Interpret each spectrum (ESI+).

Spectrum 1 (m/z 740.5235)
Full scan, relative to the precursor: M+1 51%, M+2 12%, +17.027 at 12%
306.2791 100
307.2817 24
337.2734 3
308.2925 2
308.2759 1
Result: Likely LNAPE 18:2/N-18:2, CCCCCC=CCC=CCCCCCCCC(=O)NCCOP(=O)(O)OCC(O)COC(=O)CCCCCCCC=CCC=CCCCCC or a close isomer (C41H74NO8P, [M+H]+). Class: Glycerophospholipids. Confidence 0.73. Retention 3.6 min. Collision energy 20.
Assigned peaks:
- 306.2791 C20H36NO+
Ranked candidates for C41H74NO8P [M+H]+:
- LNAPE 18:2/N-18:2, CCCCCC=CCC=CCCCCCCCC(=O)NCCOP(=O)(O)OCC(O)COC(=O)CCCCCCCC=CCC=CCCCCC 0.73
- none of these 0.27

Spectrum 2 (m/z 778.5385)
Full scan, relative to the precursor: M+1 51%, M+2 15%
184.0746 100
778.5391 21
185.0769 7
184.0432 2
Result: Likely formula C44H76NO8P ([M+H]+, ion C44H77NO8P+). Class: Glycerophospholipids. Confidence 0.81. Retention 3.7 min. Collision energy 20.

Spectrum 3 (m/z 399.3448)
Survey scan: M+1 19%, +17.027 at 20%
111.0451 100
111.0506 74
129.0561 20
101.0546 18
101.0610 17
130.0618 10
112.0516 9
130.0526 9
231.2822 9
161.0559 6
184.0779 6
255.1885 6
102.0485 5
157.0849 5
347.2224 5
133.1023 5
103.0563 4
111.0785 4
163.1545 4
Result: Likely formula C24H46O4 ([M+H]+, ion C24H47O4+). Class: Fatty Acyls. This scan alone may not settle the call. Confidence 0.91. Retention 3.7 min. Collision energy 20.
Assigned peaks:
- 157.0849 C8H13O3+
- 133.1023 C10H13+
- 111.0451 C6H7O2+
- 101.0610 C5H9O2+
Ranked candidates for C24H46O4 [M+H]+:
- bis(7-methyloctyl) hexanedioate, CC(C)CCCCCCOC(=O)CCCCC(=O)OCCCCCCC(C)C 0.15
- 6-octadecoxy-6-oxohexanoic acid, CCCCCCCCCCCCCCCCCCOC(=O)CCCCC(=O)O 0.03
- none of these 0.82

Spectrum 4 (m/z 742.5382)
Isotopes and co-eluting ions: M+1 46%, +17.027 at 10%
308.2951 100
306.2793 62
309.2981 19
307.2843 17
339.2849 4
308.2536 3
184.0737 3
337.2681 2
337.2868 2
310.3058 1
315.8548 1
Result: Likely formula C41H76NO8P ([M+H]+, ion C41H77NO8P+). Class: Glycerophospholipids. Confidence 0.75. Retention 3.8 min. Collision energy 20.
Assigned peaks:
- 308.2951 C20H38NO+
- 306.2793 C20H36NO+
Ranked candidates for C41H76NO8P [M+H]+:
- CCCCCC=CCC=CCCCCCCCC(=O)OCC(O)COP(=O)(O)OCCNC(=O)CCCCCCCCCC=CCCCCCC 0.30
- none of these 0.70

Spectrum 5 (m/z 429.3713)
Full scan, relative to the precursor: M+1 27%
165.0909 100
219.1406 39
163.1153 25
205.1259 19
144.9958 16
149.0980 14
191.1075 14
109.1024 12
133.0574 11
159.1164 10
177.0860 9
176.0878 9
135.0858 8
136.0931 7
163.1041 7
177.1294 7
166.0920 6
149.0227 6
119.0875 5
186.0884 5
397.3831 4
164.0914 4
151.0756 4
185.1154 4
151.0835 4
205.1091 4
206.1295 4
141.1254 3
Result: Ion formula probably C29H49O2+. Confidence 0.80. Retention 3.9 min. Collision energy 20.
Assigned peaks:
- 191.1075 C12H15O2+
- 165.0909 C10H13O2+
- 159.1164 C12H15+
- 109.1024 C8H13+

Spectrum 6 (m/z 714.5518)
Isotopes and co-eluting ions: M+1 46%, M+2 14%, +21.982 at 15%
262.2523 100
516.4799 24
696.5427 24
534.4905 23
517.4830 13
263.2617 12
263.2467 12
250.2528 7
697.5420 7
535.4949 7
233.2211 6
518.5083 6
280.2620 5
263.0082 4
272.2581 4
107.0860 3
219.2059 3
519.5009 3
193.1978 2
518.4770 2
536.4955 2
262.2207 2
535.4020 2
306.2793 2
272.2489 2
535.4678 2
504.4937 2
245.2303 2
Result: Tentatively the lipid HexCer 34:2;O3 (C40H75NO9, [M+H]+). Confidence 0.59. Retention 3.9 min. Collision energy 20.
Assigned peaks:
- 696.5427 C40H74NO8+ (loss of H2O)
- 534.4905 C34H64NO3+ (loss of C6H12O6)
- 517.4830 C31H65O5+ (loss of C9H11NO4)
- 516.4799 C34H62NO2+ (loss of C6H14O7)
- 280.2620 C18H34NO+
- 272.2581 C16H34NO2+
- 262.2523 C18H32N+
- 250.2528 C17H32N+

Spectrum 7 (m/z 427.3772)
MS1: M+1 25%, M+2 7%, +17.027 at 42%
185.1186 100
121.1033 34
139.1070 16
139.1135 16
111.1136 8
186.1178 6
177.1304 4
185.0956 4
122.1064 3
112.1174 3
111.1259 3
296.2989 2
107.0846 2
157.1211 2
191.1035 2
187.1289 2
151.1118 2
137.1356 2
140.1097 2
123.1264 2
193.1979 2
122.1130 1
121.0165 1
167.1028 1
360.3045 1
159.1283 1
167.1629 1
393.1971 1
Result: Likely formula C26H50O4 ([M+H]+, ion C26H51O4+). Class: Fatty Acyls. Another ion of the same compound would help confirm this. Confidence 0.86. Retention 3.9 min. Collision energy 20.
Assigned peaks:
- 185.1186 C10H17O3+

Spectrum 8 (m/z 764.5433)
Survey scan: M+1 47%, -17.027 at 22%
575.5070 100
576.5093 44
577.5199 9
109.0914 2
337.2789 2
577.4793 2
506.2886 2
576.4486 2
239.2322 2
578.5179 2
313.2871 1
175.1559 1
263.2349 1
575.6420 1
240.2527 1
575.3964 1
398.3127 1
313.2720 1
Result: Ion formula probably C40H79NO10P+. Class: Glycerophospholipids. Confidence 0.86. Retention 3.9 min. Collision energy 20.
Assigned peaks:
- 577.5199 C37H69O4+ (loss of C3H10NO6P)
- 575.5070 C37H67O4+ (loss of C3H12NO6P)

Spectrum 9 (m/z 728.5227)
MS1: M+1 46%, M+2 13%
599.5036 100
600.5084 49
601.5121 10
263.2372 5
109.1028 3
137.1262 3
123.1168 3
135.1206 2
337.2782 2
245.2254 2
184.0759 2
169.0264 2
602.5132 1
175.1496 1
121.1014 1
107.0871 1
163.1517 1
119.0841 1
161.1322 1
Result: Ion formula probably C40H75NO8P+. Confidence 0.64. Retention 4.0 min. Collision energy 20.
Assigned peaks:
- 599.5036 C39H67O4+ (loss of CH8NO4P)
- 263.2372 C18H31O+

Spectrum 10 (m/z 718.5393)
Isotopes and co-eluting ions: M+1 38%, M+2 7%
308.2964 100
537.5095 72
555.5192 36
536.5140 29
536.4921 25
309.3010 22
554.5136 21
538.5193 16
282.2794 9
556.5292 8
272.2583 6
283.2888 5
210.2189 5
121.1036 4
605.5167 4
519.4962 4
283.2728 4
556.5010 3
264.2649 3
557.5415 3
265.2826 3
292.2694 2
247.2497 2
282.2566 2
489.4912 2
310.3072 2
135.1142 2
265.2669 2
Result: Ion formula probably C39H77NO8P+. Confidence 0.51. Retention 4.0 min. Collision energy 20.
Assigned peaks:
- 605.5167 C38H69O5+ (loss of CH8NO3P)
- 556.5292 C34H70NO4+ (loss of C5H7O4P)
- 554.5136 C34H68NO4+ (loss of C5H9O4P)
- 538.5193 C34H68NO3+ (loss of C5H9O5P)
- 308.2964 C20H38NO+
- 282.2794 C18H36NO+
- 272.2583 C16H34NO2+
Ranked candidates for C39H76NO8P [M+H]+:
- LNAPE 16:0/N-18:1, CCCCCCCCC=CCCCCCCCC(=O)NCCOP(=O)(O)OCC(O)COC(=O)CCCCCCCCCCCCCCC 0.14
- CCCCCCC=CCCCCCCCCCC(=O)NCCOP(=O)(O)OCC(COCCCCCCCCCCCCCC)OC(C)=O 0.07
- CCCCCCCCC=CCCCCCCCC(=O)NCCOP(=O)(O)OCC(COCCCCCCCCCCC(C)C)OC(=O)CC 0.04
- none of these 0.75

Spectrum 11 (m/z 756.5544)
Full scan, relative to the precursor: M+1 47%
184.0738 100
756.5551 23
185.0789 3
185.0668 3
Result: Likely formula C42H78NO8P ([M+H]+, ion C42H79NO8P+). Class: Glycerophospholipids. Confidence 0.95. Retention 4.0 min. Collision energy 20.
Assigned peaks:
- 756.5551 C42H79NO8P+ precursor
- 184.0738 C5H15NO4P+

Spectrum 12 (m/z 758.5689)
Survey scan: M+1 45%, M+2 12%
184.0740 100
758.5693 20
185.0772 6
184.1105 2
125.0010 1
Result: Tentatively the lipid PC 34:2 (C42H80NO8P, [M+H]+). Confidence 0.54. Retention 4.2 min. Collision energy 20.
Assigned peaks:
- 758.5693 C42H81NO8P+ precursor
- 184.0740 C5H15NO4P+

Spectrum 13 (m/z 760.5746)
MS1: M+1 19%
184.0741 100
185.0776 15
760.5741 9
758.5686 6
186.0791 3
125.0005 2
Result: Likely the lipid PC 34:2 (C42H80NO8P, [M+H]+). The selected precursor is its M+2 isotope peak. Confidence 0.77. Retention 4.2 min. Collision energy 20.

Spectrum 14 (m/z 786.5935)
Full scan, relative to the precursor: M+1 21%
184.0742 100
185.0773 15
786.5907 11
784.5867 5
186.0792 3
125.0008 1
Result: Ion formula probably C44H85NO8P+. Class: Glycerophospholipids. This scan alone may not settle the call. Confidence 0.81. Retention 4.3 min. Collision energy 20.

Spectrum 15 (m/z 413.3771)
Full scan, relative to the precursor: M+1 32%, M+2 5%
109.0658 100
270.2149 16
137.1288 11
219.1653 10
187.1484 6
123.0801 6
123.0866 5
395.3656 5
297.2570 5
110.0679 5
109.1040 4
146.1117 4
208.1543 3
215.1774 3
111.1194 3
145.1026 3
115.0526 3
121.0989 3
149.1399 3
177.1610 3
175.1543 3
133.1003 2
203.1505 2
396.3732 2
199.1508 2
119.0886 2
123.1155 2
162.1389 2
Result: Ion formula probably C29H49O+. Class: Steroids and steroid derivatives. Confidence 0.83. Retention 4.4 min. Collision energy 20.
Assigned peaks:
- 395.3656 C29H47+ (loss of H2O)
- 297.2570 C22H33+ (loss of C7H16O)
- 187.1484 C14H19+
- 123.0801 C8H11O+
- 109.0658 C7H9O+
Ranked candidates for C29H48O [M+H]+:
- CCC1CC2=CC(=O)CCC2(C)C2CCC3(C)C(C(C)CCCC(C)C)CCC3C12 0.07
- CC(C)CCCC(C)C1CCC2C3C(CCC12C)C1(C)CCC(=O)C=C1CC3(C)C 0.07
- none of these 0.86

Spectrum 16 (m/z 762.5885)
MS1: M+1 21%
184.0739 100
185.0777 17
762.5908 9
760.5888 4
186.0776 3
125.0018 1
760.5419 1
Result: Likely the lipid PC 34:1 (C42H82NO8P, [M+H]+). The selected precursor is its M+2 isotope peak. Confidence 0.78. Retention 4.5 min. Collision energy 20.

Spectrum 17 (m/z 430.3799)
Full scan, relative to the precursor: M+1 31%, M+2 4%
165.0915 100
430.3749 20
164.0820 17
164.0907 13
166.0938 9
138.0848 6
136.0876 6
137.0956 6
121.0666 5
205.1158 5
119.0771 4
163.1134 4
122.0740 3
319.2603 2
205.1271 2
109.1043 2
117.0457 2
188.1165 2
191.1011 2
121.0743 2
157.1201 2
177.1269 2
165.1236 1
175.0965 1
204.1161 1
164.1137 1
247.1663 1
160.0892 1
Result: Ranked ion formulas (unconfirmed): C25H53NO2P+ 0.08. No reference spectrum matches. Retention 4.5 min. Collision energy 20.

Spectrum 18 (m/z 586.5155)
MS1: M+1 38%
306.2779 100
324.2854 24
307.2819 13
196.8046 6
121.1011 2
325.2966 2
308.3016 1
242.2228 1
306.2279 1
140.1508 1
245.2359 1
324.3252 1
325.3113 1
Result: Likely formula C38H67NO3 ([M+H]+, ion C38H68NO3+). Class: Fatty Acyls. Confidence 0.88. Retention 4.7 min. Collision energy 20.
Assigned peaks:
- 306.2779 C20H36NO+
Ranked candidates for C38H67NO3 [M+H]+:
- CCCCCC=CCC=CCCCCCCCC(=O)NCCOC(=O)CCCCCCCC=CCC=CCCCCC (in silico) 0.17
- CCCCCC=CCC=CCCCCCCCC(=O)N(CCO)C(=O)CCCCCCCC=CCC=CCCCCC 0.14
- none of these 0.69

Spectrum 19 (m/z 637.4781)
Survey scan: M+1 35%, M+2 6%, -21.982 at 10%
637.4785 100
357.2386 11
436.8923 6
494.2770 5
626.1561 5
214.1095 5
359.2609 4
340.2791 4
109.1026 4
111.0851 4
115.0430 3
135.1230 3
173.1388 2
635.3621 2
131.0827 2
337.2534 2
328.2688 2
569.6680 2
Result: Composition C39H66NaO5+; not identified further. Another ion of the same compound would help confirm this. Retention 4.7 min. Collision energy 20.

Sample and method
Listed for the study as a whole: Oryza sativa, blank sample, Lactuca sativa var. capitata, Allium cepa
Acquired on: Waters Xevo G2 Q-Tof
This injection: cultivar: Nanbu komugi; organism: Triticum aestivum; tissue: Endosperm
Title: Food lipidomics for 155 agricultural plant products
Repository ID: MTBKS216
